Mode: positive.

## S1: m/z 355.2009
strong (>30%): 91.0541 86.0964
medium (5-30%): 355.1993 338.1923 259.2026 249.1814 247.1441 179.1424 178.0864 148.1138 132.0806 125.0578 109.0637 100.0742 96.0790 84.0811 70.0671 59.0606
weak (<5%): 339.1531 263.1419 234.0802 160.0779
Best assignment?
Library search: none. No confident formula. By mass alone: 132.0806 C9H10N+, 91.0541 C7H7+, 86.0964 C5H12N+, 84.0811 C5H10N+, 59.0606 C2H7N2+. Often a marker: 91.0541 (benzyl or tropylium), 86.0964 (leucine or isoleucine immonium); isomers are possible. RT = 21.2 min

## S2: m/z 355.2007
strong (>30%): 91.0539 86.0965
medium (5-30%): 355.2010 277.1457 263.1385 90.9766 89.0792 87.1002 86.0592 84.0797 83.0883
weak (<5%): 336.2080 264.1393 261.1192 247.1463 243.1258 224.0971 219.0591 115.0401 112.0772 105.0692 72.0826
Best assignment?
Best ion formula, uncertain: C21H27N2O3+. A better scan would help confirm this. RT = 21.0 min

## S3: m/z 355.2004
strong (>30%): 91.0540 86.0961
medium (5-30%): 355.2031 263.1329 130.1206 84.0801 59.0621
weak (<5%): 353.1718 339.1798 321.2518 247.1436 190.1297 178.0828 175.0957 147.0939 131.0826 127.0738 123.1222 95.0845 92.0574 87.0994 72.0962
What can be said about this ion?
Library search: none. No confident formula. By mass alone: 91.0540 C7H7+, 86.0961 C5H12N+, 84.0801 C5H10N+. Often a marker: 91.0540 (benzyl or tropylium), 86.0961 (leucine or isoleucine immonium); isomers are possible. RT = 21.2 min

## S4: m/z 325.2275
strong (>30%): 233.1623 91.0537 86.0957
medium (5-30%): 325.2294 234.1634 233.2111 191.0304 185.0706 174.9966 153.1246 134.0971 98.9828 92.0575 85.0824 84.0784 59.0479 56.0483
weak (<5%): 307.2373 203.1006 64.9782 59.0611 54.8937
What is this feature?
Likely Denatonium, CC[N+](CC)(CC(=O)Nc1c(C)cccc1C)Cc1ccccc1 (C21H29N2O, [M]+). A better scan would help confirm this. RT = 21.1 min.
Ranked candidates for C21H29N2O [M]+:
  Denatonium, CC[N+](CC)(CC(=O)Nc1c(C)cccc1C)Cc1ccccc1, p=0.84
  other, p=0.16

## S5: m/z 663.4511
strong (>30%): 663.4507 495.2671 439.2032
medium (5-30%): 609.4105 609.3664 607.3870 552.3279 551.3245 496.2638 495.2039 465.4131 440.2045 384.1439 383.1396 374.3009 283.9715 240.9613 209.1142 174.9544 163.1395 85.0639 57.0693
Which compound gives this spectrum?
C42H64O4P+; most likely C42H63O4P as [M+H]+. No structure assigned. RT = 21.0 min.
Ranked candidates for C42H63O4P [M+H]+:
  Tris(2,4-di-tert-butylphenyl)phosphate, CC(C)(C)c1ccc(OP(=O)(Oc2ccc(C(C)(C)C)cc2C(C)(C)C)Oc2ccc(C(C)(C)C)cc2C(C)(C)C)c(C(C)(C)C)c1, p=0.14
  tris(2,3-ditert-butylphenyl) phosphate, CC(C)(C)c1cccc(OP(=O)(Oc2cccc(C(C)(C)C)c2C(C)(C)C)Oc2cccc(C(C)(C)C)c2C(C)(C)C)c1C(C)(C)C, p=0.08
  CC(C)(C)c1cc(OP(=O)(Oc2ccc(C(C)(C)C)cc2C(C)(C)C)Oc2ccc(C(C)(C)C)cc2C(C)(C)C)cc(C(C)(C)C)c1, p=0.05
  tris(2,6-ditert-butylphenyl) phosphate, CC(C)(C)c1cccc(C(C)(C)C)c1OP(=O)(Oc1c(C(C)(C)C)cccc1C(C)(C)C)Oc1c(C(C)(C)C)cccc1C(C)(C)C, p=0.04
  other, p=0.69

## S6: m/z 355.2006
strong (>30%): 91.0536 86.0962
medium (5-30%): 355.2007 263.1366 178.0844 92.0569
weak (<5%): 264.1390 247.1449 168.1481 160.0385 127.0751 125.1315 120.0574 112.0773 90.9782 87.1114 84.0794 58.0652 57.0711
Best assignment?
Best ion formula, uncertain: C21H27N2O3+. A better scan would help confirm this. RT = 21.0 min

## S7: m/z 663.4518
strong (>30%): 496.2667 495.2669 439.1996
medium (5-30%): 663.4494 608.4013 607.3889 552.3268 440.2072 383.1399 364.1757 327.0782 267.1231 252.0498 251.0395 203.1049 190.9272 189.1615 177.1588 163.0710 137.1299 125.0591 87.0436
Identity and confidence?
Likely Tris(2,4-di-tert-butylphenyl)phosphate, CC(C)(C)c1ccc(OP(=O)(Oc2ccc(C(C)(C)C)cc2C(C)(C)C)Oc2ccc(C(C)(C)C)cc2C(C)(C)C)c(C(C)(C)C)c1 (C42H63O4P, [M+H]+). A better scan would help confirm this. RT = 21.2 min.
Ranked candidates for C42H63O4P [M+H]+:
  Tris(2,4-di-tert-butylphenyl)phosphate, CC(C)(C)c1ccc(OP(=O)(Oc2ccc(C(C)(C)C)cc2C(C)(C)C)Oc2ccc(C(C)(C)C)cc2C(C)(C)C)c(C(C)(C)C)c1, p=0.77
  tris(3,5-ditert-butylphenyl) phosphate, CC(C)(C)c1cc(OP(=O)(Oc2cc(C(C)(C)C)cc(C(C)(C)C)c2)Oc2cc(C(C)(C)C)cc(C(C)(C)C)c2)cc(C(C)(C)C)c1, p=0.03
  other, p=0.20

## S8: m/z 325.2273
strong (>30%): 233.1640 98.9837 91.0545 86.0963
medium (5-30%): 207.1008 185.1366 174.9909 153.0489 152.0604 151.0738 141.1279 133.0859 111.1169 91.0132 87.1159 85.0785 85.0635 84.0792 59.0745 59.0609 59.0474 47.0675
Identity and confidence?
Likely Denatonium, CC[N+](CC)(CC(=O)Nc1c(C)cccc1C)Cc1ccccc1 (C21H29N2O, [M]+). Class: Carboxylic acids and derivatives. RT = 21.3 min.
Ranked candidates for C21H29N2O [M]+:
  Denatonium, CC[N+](CC)(CC(=O)Nc1c(C)cccc1C)Cc1ccccc1, p=0.85
  other, p=0.15

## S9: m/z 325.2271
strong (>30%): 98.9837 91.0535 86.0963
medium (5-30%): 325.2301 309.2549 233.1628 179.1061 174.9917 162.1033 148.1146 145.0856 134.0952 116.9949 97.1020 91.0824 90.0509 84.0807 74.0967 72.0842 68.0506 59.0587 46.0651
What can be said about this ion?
Likely Denatonium, CC[N+](CC)(CC(=O)Nc1c(C)cccc1C)Cc1ccccc1 (C21H29N2O, [M]+). Class: Carboxylic acids and derivatives. A better scan would help confirm this. RT = 21.1 min.
Ranked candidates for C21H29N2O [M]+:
  Denatonium, CC[N+](CC)(CC(=O)Nc1c(C)cccc1C)Cc1ccccc1, p=0.84
  other, p=0.16

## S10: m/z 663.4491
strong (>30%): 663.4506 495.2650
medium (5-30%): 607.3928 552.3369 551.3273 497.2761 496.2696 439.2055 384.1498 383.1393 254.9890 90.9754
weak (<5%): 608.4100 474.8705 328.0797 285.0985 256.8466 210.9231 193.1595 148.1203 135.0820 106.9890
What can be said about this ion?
Likely Tris(2,4-di-tert-butylphenyl)phosphate, CC(C)(C)c1ccc(OP(=O)(Oc2ccc(C(C)(C)C)cc2C(C)(C)C)Oc2ccc(C(C)(C)C)cc2C(C)(C)C)c(C(C)(C)C)c1 (C42H63O4P, [M+H]+). RT = 21.2 min.
Ranked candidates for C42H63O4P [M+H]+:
  Tris(2,4-di-tert-butylphenyl)phosphate, CC(C)(C)c1ccc(OP(=O)(Oc2ccc(C(C)(C)C)cc2C(C)(C)C)Oc2ccc(C(C)(C)C)cc2C(C)(C)C)c(C(C)(C)C)c1, p=0.80
  other, p=0.20

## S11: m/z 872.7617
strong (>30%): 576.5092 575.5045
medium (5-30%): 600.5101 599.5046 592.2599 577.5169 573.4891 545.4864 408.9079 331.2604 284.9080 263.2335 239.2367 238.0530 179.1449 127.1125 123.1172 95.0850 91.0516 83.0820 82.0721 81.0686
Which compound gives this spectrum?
Best ion formula, uncertain: C55H100NO6+. RT = 21.1 min

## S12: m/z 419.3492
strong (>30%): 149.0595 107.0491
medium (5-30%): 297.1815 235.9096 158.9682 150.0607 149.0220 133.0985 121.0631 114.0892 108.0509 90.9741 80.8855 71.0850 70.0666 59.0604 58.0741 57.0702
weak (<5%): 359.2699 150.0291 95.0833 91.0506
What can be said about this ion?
C27H47O3+; most likely C27H46O3 as [M+H]+. No structure assigned. A better scan would help confirm this. RT = 21.2 min.
Ranked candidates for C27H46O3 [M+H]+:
  octadecyl 3-(4-hydroxyphenyl)propanoate, CCCCCCCCCCCCCCCCCCOC(=O)CCc1ccc(O)cc1, p=0.26
  other, p=0.74

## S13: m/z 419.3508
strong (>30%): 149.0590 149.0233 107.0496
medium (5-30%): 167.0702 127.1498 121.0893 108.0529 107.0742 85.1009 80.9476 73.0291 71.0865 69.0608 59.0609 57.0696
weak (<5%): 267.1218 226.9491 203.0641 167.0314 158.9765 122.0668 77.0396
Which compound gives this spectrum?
C27H47O3+; most likely C27H46O3 as [M+H]+. No structure assigned. A better scan would help confirm this. RT = 21.2 min.
Ranked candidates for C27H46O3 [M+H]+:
  octadecyl 3-(4-hydroxyphenyl)propanoate, CCCCCCCCCCCCCCCCCCOC(=O)CCc1ccc(O)cc1, p=0.30
  3-(4-octadecoxyphenyl)propanoic acid, CCCCCCCCCCCCCCCCCCOc1ccc(CCC(=O)O)cc1, p=0.03
  other, p=0.67

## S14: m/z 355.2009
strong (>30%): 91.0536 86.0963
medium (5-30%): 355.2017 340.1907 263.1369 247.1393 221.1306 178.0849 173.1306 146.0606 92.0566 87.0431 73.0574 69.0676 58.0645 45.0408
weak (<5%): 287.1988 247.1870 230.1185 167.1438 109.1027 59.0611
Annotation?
The ion is C21H27N2O3+. A better scan would help confirm this. RT = 21.2 min

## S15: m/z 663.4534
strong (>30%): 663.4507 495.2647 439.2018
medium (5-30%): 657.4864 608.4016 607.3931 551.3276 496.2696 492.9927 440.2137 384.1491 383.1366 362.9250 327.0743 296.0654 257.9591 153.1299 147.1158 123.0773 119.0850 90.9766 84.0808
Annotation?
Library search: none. No confident formula. Mass differences fit C4H8 to 607.3931. By mass alone: 147.1158 C11H15+, 119.0850 C9H11+, 84.0808 C5H10N+. RT = 21.0 min

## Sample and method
Sample origin: Nepenthes x ventrata
Acquired on: Bruker Daltonics maXis series
Preparation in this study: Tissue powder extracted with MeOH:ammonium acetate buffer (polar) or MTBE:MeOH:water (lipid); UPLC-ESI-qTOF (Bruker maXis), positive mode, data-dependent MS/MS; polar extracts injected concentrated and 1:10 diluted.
Material: pitcher tissue
Treatment: untreated (no prey)
Time: 0 h
Extract: non-polar (MTBE)
Method: diluted 1:10 injection, positive mode
Project: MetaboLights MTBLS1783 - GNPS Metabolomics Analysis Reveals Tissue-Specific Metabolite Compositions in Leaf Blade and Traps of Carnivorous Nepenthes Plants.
